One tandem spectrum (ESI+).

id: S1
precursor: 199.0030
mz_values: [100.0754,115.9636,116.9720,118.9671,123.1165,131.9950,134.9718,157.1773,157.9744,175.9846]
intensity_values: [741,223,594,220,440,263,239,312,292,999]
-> No annotation. Eluted at 9.7 min.

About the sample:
Organism or sample type: Homo sapiens
MS platform: Q Exactive
Study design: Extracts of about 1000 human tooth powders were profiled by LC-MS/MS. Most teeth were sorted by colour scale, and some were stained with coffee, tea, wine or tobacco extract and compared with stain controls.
Extract: methanol-water (1:1)
Method: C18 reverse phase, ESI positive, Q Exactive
Clinical group: no disease reported
Material: tooth powder
Data set: phase2 1000 teeth
MassIVE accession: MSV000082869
